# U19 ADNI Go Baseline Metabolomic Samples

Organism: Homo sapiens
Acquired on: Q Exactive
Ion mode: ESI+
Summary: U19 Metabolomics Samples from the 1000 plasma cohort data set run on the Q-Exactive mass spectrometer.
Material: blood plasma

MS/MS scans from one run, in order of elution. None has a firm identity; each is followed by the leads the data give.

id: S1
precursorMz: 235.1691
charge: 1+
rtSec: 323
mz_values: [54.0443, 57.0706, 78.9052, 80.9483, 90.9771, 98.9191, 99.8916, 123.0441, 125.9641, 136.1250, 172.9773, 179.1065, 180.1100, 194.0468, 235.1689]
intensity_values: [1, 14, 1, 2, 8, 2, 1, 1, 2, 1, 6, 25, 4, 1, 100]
[M+H]+ of C15H22O2, probably 3,5-Ditert-butyl-4-hydroxybenzaldehyde, CC(C)(C)c1cc(C=O)cc(C(C)(C)C)c1O.
Assigned peaks: 235.1689 C15H23O2+ (precursor); 179.1065 C11H15O2+ (piece *c1cc(C=O)cc(C(C)(C)C)c1O); 123.0441 C7H7O2+ loss of C8H16; 57.0706 C4H9+ (piece *C(C)(C)C)
Possible structures for C15H22O2 [M+H]+ (probability): 3,5-Ditert-butyl-4-hydroxybenzaldehyde, CC(C)(C)c1cc(C=O)cc(C(C)(C)C)c1O, p=86%; 3,5-Di-tert-butylsalicylaldehyde, CC(C)(C)c1cc(C=O)c(O)c(C(C)(C)C)c1, p=8%; none of these, p=6%

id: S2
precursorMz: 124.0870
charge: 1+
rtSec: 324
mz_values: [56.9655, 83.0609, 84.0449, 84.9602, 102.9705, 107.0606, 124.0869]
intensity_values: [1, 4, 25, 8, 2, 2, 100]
Best ion formula, uncertain: C6H10N3+.

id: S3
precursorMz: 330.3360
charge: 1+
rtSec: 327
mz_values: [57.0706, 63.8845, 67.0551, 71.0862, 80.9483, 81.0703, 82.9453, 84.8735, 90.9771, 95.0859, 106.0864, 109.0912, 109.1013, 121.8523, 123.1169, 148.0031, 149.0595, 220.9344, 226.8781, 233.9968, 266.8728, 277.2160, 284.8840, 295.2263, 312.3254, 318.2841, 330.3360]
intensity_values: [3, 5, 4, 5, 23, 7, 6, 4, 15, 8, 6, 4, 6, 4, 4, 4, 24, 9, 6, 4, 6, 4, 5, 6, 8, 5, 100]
Ion formula C20H44NO2+; adduct and structure open.

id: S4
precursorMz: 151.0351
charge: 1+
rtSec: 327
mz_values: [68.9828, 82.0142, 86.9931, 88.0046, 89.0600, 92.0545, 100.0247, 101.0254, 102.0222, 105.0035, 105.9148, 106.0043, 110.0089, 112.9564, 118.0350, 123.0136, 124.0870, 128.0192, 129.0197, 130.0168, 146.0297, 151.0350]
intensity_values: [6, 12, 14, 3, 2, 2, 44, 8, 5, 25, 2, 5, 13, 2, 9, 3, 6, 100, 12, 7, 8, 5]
Likely magnesium adduct ion: MgC5H7N2O2+.

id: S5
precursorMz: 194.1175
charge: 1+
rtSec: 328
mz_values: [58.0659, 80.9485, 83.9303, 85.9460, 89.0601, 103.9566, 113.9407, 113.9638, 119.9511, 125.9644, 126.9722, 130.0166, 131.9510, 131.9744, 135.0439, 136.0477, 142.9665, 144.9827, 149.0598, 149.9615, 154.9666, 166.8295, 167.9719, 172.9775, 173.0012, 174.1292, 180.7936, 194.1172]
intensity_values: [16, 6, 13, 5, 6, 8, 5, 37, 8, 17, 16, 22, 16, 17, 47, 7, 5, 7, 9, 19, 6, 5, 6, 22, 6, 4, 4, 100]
Ion formula C11H16NO2+; adduct and structure open. This scan alone may not settle the call. Much of the strong signal is not assigned to this ion.

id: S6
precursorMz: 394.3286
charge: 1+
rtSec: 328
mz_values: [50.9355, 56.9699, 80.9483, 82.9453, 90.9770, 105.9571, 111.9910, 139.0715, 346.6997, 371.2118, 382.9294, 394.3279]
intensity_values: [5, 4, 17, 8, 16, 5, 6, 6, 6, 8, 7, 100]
Ion formula C22H45NNaO3+; adduct and structure open. This ion alone may not settle the call.

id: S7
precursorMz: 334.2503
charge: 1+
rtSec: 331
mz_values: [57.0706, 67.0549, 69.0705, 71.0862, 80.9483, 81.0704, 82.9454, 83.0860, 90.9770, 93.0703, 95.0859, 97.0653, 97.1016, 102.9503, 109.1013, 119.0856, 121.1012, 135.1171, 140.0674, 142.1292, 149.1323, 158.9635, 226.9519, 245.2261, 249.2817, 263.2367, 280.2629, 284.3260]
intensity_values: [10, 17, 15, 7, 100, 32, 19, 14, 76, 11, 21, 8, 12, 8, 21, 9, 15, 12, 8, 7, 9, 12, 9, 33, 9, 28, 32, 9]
Best ion formula, uncertain: C19H37KNO+. This ion alone may not settle the call.
Assigned peaks: 280.2629 C18H34NO+ loss of CH3K; 263.2367 C18H31O+ loss of CH6KN; 245.2261 C18H29+ loss of CH8KNO; 149.1323 C11H17+ loss of C8H20KNO; 135.1171 C10H15+ loss of C9H22KNO; 121.1012 C9H13+; 119.0856 C9H11+; 109.1013 C8H13+; 97.1016 C7H13+; 97.0653 C6H9O+; 95.0859 C7H11+; 93.0703 C7H9+; 83.0860 C6H11+; 81.0704 C6H9+; 71.0862 C5H11+; 69.0705 C5H9+; 67.0549 C5H7+; 57.0706 C4H9+

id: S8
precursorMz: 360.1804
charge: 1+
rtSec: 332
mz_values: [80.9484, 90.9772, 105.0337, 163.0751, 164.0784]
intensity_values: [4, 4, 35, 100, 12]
Best ion formula, uncertain: C20H26NO5+. This ion alone may not settle the call.
Assigned peaks: 163.0751 C10H11O2+ loss of C10H15NO3; 105.0337 C7H5O+

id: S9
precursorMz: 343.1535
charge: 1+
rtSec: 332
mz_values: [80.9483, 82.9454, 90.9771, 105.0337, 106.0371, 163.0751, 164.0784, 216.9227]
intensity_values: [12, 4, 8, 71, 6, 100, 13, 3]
[M+H]+ of C20H22O5; best candidate, uncertain: Di(propylene glycol) dibenzoate, CC(COCC(C)OC(=O)c1ccccc1)OC(=O)c1ccccc1. Likely class: Benzene and substituted derivatives.
Assigned peaks: 163.0751 C10H11O2+ loss of C10H12O3; 105.0337 C7H5O+
Possible structures for C20H22O5 [M+H]+ (probability): Di(propylene glycol) dibenzoate, CC(COCC(C)OC(=O)c1ccccc1)OC(=O)c1ccccc1, p=60%; 2-(2-benzoyloxypropoxy)propyl benzoate, CC(COC(=O)c1ccccc1)OCC(C)OC(=O)c1ccccc1, p=11%; 3-(3-benzoyloxypropoxy)propyl benzoate, O=C(OCCCOCCCOC(=O)c1ccccc1)c1ccccc1, p=10%; 2-(1-benzoyloxypropan-2-yloxy)propyl benzoate, CC(COC(=O)c1ccccc1)OC(C)COC(=O)c1ccccc1, p=9%; none of these, p=10%

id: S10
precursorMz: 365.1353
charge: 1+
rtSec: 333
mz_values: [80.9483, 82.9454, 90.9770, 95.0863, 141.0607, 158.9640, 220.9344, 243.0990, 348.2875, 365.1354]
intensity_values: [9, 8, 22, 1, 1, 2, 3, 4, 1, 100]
Ion formula C20H22NaO5+; adduct and structure open. This ion alone may not settle the call.

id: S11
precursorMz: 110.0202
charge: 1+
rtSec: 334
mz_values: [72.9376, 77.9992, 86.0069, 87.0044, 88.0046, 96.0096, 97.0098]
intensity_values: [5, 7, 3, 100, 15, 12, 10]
Likely magnesium adduct ion: MgC2H4N3O+. This scan alone may not settle the call.

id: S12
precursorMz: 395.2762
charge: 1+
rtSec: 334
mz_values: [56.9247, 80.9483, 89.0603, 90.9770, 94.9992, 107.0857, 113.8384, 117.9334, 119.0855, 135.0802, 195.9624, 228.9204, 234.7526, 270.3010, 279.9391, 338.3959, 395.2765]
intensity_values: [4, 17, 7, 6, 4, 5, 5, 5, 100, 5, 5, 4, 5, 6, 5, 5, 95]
Ion C21H40NaO5+, likely [M+Na]+ of C21H40O5; structure open. This ion alone may not settle the call.
Assigned peaks: 395.2765 C21H40NaO5+ (precursor); 135.0802 C9H11O+; 119.0855 C9H11+; 107.0857 C8H11+

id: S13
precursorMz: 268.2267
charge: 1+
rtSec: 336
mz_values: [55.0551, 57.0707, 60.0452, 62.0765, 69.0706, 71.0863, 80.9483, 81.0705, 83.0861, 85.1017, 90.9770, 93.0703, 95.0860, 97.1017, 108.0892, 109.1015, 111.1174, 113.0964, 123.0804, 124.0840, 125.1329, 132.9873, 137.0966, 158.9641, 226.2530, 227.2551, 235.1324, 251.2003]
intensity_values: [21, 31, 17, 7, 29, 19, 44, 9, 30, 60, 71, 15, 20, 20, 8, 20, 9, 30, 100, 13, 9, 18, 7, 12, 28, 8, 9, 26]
Ion C16H30NO2+, likely [M+NH4]+ of C16H26O2; structure open.
Assigned peaks: 251.2003 C16H27O2+ loss of NH3; 137.0966 C9H13O+ loss of C7H17NO; 125.1329 C9H17+ loss of C7H13NO2; 123.0804 C8H11O+ loss of C8H19NO; 113.0964 C7H13O+ loss of C9H17NO; 111.1174 C8H15+ loss of C8H15NO2; 109.1015 C8H13+ loss of C8H17NO2; 97.1017 C7H13+ loss of C9H17NO2; 95.0860 C7H11+ loss of C9H19NO2; 93.0703 C7H9+ loss of C9H21NO2; 85.1017 C6H13+ loss of C10H17NO2; 83.0861 C6H11+ loss of C10H19NO2; 81.0705 C6H9+ loss of C10H21NO2; 71.0863 C5H11+ loss of C11H19NO2; 69.0706 C5H9+ loss of C11H21NO2; 57.0707 C4H9+; 55.0551 C4H7+

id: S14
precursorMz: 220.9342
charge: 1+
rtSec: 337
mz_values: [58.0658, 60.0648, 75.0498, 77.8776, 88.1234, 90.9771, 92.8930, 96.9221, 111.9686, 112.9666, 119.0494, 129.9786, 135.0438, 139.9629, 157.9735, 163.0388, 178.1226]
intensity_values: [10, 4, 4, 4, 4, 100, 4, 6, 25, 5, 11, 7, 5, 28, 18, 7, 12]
Reads as inorganic or metal-containing ion.

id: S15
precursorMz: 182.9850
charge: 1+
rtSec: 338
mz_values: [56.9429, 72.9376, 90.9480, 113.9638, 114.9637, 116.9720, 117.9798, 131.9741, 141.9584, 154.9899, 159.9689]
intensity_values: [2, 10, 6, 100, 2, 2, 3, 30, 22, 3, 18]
Reads as inorganic or metal-containing ion.

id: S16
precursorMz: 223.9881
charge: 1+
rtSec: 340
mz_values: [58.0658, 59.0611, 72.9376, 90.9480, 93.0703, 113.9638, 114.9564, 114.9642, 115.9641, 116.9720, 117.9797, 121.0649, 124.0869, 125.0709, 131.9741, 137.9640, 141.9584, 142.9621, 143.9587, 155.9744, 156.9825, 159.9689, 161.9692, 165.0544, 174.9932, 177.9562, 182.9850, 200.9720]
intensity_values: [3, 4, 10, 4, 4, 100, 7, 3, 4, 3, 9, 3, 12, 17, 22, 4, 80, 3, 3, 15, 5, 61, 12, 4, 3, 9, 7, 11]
Reads as inorganic or metal-containing ion.

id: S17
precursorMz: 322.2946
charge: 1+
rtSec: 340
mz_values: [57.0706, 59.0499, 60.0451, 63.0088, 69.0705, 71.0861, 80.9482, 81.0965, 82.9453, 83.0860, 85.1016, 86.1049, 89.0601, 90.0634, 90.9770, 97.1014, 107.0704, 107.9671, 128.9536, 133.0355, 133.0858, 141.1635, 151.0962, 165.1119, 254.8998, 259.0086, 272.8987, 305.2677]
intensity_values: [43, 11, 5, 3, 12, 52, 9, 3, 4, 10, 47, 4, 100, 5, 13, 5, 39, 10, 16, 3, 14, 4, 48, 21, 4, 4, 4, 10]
Ion C17H40NO4+, likely [M+NH4]+ of C17H36O4; structure open. Likely class: Organooxygen compounds.
Assigned peaks: 165.1119 C7H17O4+ loss of C10H23N; 151.0962 C6H15O4+ loss of C11H25N; 141.1635 C10H21+ loss of C7H19NO4; 107.0704 C4H11O3+; 97.1014 C7H13+; 85.1016 C6H13+; 83.0860 C6H11+; 71.0861 C5H11+; 69.0705 C5H9+; 59.0499 C3H7O+; 57.0706 C4H9+
Possible structures for C17H36O4 [M+NH4]+ (probability): 2-[2-(2-undecoxyethoxy)ethoxy]ethanol, CCCCCCCCCCCOCCOCCOCCO, p=30%; 2-[2-[2-(8-methyldecoxy)ethoxy]ethoxy]ethanol, CCC(C)CCCCCCCOCCOCCOCCO, p=11%; 2-[2-[2-(9-methyldecoxy)ethoxy]ethoxy]ethanol, CC(C)CCCCCCCCOCCOCCOCCO, p=9%; 2-[2-[2-(4-methyldecoxy)ethoxy]ethoxy]ethanol, CCCCCCC(C)CCCOCCOCCOCCO, p=5%; 2-[2-[2-(3-methyldecoxy)ethoxy]ethoxy]ethanol, CCCCCCCC(C)CCOCCOCCOCCO, p=5%; none of these, p=40%

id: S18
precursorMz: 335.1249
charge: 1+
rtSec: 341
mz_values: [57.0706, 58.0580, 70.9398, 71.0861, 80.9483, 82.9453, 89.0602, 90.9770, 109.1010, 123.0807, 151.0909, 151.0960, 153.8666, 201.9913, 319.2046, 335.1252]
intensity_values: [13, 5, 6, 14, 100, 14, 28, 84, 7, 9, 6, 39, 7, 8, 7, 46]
Ion formula C19H20NaO4+; adduct and structure open. This ion alone may not settle the call. Much of the strong signal is not assigned to this ion.

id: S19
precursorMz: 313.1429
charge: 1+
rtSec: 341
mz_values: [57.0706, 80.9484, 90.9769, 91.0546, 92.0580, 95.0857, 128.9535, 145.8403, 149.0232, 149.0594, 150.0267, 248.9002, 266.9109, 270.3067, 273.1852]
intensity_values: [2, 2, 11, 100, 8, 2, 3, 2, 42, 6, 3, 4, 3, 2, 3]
[M+H]+ of C19H20O4; a weak lead is Benzyl butyl phthalate, CCCCOC(=O)c1ccccc1C(=O)OCc1ccccc1 or something close to it. This scan alone may not settle the call.
Assigned peaks: 149.0594 C9H9O2+ loss of C10H12O2; 149.0232 C8H5O3+ loss of C11H16O; 91.0546 C7H7+
Possible structures for C19H20O4 [M+H]+ (probability): Benzyl butyl phthalate, CCCCOC(=O)c1ccccc1C(=O)OCc1ccccc1, p=30%; none of these, p=70%
